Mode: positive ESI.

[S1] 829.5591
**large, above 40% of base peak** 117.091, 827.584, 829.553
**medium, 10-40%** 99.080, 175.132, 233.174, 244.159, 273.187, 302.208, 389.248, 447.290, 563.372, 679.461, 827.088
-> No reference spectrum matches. Formula: undetermined. Fragments with one fitting formula: 117.091 C6H13O2+, 99.080 C6H11O+. Eluted at 9.0 min.

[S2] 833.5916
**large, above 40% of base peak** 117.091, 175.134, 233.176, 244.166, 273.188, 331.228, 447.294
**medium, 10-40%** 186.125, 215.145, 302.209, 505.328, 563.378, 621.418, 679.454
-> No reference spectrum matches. Formula: undetermined. Fragments with one fitting formula: 117.091 C6H13O2+. Eluted at 8.9 min.

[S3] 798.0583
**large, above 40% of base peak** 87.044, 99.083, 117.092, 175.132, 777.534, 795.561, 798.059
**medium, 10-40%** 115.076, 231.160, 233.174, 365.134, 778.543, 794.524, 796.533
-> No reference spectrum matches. Formula: undetermined. Fragments with one fitting formula: 117.092 C6H13O2+, 115.076 C6H11O2+, 87.044 C4H7O2+. Eluted at 8.8 min.

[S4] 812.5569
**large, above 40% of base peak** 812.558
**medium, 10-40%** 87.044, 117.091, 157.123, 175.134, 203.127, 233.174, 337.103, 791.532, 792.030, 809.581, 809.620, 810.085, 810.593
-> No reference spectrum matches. Formula: undetermined. Fragments with one fitting formula: 157.123 C9H17O2+, 117.091 C6H13O2+, 87.044 C4H7O2+. Eluted at 9.0 min.

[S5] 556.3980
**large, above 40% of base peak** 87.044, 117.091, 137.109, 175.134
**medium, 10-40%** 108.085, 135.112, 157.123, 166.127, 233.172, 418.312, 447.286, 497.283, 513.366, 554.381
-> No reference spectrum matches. Formula: undetermined. Fragments with one fitting formula: 157.123 C9H17O2+, 135.112 C5H15N2O2+, 117.091 C6H13O2+, 87.044 C4H7O2+. Eluted at 9.0 min.

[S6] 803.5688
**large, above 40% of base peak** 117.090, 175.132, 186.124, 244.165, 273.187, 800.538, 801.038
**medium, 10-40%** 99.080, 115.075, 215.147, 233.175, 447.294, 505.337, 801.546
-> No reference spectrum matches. Formula: undetermined. Eluted at 8.8 min.

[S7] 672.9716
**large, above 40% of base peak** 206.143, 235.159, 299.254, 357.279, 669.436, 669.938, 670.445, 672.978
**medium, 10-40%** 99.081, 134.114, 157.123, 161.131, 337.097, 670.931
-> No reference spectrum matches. Formula: undetermined. Fragments with one fitting formula: 161.131 C12H17+, 99.081 C6H11O+. Eluted at 8.8 min.

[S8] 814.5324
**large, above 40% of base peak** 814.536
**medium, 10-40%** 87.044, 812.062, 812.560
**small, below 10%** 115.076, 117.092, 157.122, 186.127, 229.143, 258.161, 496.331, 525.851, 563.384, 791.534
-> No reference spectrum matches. Formula: undetermined. Fragments with one fitting formula: 115.076 C6H11O2+, 87.044 C4H7O2+. Eluted at 9.0 min.

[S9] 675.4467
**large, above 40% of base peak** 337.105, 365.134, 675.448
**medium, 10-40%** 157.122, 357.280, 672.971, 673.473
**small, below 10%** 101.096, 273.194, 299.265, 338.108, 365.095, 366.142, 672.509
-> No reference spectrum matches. Formula: undetermined. Fragments with one fitting formula: 101.096 C6H13O+. Eluted at 8.8 min.

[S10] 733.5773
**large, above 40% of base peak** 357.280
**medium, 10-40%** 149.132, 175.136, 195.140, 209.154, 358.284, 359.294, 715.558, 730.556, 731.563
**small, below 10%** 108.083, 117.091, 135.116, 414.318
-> C48H77O5+; most likely C48H76O5 as [M+H]+. No structure assigned. Class: Steroids and steroid derivatives. (p = 0.72). Eluted at 8.9 min.
Peak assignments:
- m/z 117.091 C6H13O2+
- m/z 135.116 C10H15+
- m/z 149.132 C11H17+
- m/z 209.154 C13H21O2+
- m/z 357.280 C24H37O2+
- m/z 359.294 C24H39O2+
Structure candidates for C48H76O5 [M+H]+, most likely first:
- CCC=CCC=CCC=CCC=CCC=CCCCCCCCC(=O)OC1CCC2(C)C(CCC3C2CC(O)C2(C)C(C(C)CCC(=O)O)CCC32)C1, p=0.11
- other, p=0.89

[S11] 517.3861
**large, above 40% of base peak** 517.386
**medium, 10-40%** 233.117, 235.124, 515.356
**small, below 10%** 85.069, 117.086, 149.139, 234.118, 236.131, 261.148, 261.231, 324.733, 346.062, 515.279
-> Composition C30H54NaO5+; not identified further. A better scan would help confirm this. Eluted at 8.8 min.

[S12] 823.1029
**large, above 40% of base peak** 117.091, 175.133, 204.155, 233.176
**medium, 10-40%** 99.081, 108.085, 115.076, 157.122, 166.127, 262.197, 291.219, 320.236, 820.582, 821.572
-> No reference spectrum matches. Formula: undetermined. Fragments with one fitting formula: 99.081 C6H11O+. Eluted at 8.9 min.

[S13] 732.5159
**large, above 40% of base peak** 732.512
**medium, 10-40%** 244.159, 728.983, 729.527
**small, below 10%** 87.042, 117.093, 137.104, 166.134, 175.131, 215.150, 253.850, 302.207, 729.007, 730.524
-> Best ion formula, uncertain: C44H71NNaO6+. This ion alone may not settle the call. Eluted at 8.8 min.

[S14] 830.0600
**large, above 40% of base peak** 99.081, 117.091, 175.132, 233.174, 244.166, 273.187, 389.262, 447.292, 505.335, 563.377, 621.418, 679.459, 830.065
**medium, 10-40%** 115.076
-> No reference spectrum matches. Formula: undetermined. Fragments with one fitting formula: 117.091 C6H13O2+, 115.076 C6H11O2+. Eluted at 9.0 min.

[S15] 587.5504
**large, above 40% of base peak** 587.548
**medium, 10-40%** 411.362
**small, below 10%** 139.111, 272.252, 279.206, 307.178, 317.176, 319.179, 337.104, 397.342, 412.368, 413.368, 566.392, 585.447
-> Best ion formula, uncertain: C36H72N2NaO2+. This ion alone may not settle the call. Eluted at 9.0 min.

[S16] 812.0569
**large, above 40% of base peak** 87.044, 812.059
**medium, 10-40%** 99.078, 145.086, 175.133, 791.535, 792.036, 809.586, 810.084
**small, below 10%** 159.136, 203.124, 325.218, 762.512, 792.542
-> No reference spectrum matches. Formula: undetermined. Fragments with one fitting formula: 87.044 C4H7O2+. Eluted at 9.0 min.

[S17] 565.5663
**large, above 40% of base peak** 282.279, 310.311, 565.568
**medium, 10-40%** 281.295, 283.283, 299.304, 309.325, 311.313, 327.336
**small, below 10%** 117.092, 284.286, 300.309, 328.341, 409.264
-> Likely N-[2-(hexadecanoylamino)ethyl]octadecanamide, CCCCCCCCCCCCCCCCCC(=O)NCCNC(=O)CCCCCCCCCCCCCCC or a close isomer (C36H72N2O2, [M+H]+). (p = 0.72). Eluted at 9.0 min.
Peak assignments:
- m/z 281.295 C18H37N2+
- m/z 282.279 C18H36NO+
- m/z 299.304 C18H39N2O+
- m/z 309.325 C20H41N2+
- m/z 310.311 C20H40NO+
- m/z 327.336 C20H43N2O+
- m/z 565.568 C36H73N2O2+ precursor
Structure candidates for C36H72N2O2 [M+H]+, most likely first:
- N-[2-(hexadecanoylamino)ethyl]octadecanamide, CCCCCCCCCCCCCCCCCC(=O)NCCNC(=O)CCCCCCCCCCCCCCC, p=0.72
- other, p=0.28

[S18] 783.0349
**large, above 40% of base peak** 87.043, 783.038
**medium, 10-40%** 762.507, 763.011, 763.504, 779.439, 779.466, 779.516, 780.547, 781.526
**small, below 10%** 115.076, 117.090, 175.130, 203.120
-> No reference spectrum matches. Formula: undetermined. Fragments with one fitting formula: 115.076 C6H11O2+, 87.043 C4H7O2+. Eluted at 8.9 min.

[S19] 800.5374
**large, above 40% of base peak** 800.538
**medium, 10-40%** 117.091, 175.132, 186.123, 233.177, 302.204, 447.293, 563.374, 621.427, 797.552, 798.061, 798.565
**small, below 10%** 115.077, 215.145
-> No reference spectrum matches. Formula: undetermined. Fragments with one fitting formula: 117.091 C6H13O2+. Eluted at 8.8 min.

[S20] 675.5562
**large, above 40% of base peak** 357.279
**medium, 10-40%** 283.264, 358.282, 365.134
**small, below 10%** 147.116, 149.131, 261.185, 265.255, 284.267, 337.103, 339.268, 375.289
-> Best ion formula, uncertain: C42H75O6+. A better scan would help confirm this. (p = 0.73). Eluted at 8.9 min.
Peak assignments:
- m/z 283.264 C18H35O2+
- m/z 339.268 C24H35O+
- m/z 357.279 C24H37O2+
- m/z 375.289 C24H39O3+
Structure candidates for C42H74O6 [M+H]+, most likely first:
- CCCCCCC(O)CCCCCCCCCCC(=O)OC1CCC2(C)C(CCC3C2CC(O)C2(C)C(C(C)CCC(=O)O)CCC32)C1 (in silico), p=0.06
- CCCCCCC(O)CCCCCCCCCCC(=O)OC1CCC2(C)C(C1)CC(O)C1C2CCC2(C)C(C(C)CCC(=O)O)CCC12 (in silico), p=0.04
- other, p=0.90

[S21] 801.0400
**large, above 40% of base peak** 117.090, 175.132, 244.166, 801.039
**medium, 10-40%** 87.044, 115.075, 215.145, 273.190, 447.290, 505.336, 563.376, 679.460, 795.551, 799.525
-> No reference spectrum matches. Formula: undetermined. Fragments with one fitting formula: 87.044 C4H7O2+. Eluted at 8.8 min.

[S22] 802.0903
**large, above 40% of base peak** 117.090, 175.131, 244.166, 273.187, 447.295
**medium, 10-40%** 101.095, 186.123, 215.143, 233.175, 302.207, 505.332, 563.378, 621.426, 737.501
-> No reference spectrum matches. Formula: undetermined. Eluted at 8.8 min.

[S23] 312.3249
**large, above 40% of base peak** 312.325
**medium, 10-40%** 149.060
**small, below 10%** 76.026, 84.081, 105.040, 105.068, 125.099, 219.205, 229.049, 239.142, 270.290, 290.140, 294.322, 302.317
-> Best ion formula, uncertain: C20H42NO+. A better scan would help confirm this. Eluted at 8.8 min.

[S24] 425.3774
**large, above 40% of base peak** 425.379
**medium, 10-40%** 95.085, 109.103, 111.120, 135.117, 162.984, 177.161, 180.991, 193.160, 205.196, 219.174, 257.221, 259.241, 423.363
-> Best ion formula, uncertain: C30H49O+. Eluted at 8.7 min.

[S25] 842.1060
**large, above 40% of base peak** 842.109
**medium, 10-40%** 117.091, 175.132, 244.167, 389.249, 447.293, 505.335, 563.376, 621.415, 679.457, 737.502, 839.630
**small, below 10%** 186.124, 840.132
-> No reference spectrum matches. Formula: undetermined. Fragments with one fitting formula: 117.091 C6H13O2+. Eluted at 8.9 min.

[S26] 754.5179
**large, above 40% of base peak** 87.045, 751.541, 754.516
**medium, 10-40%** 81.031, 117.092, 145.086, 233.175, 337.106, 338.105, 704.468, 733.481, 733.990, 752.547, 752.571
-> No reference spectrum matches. Formula: undetermined. Fragments with one fitting formula: 145.086 C7H13O3+, 87.045 C4H7O2+. Eluted at 8.7 min.

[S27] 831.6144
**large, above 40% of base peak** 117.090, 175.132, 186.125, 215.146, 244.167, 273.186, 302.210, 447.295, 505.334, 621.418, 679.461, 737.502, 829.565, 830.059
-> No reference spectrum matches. Formula: undetermined. Eluted at 9.0 min.

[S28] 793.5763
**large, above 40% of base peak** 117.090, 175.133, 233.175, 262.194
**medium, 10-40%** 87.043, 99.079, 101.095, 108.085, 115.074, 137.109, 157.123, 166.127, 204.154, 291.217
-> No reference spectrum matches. Formula: undetermined. Fragments with one fitting formula: 157.123 C9H17O2+, 87.043 C4H7O2+. Eluted at 8.8 min.

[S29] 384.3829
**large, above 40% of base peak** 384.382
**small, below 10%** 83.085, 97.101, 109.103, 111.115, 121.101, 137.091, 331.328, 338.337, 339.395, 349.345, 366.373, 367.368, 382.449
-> Best ion formula, uncertain: C24H50NO2+. Eluted at 8.9 min.

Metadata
Organism or sample type: Homo sapiens
Mass spectrometer: maXis
Sample metadata: material: feces
Title: Danone fermentation study
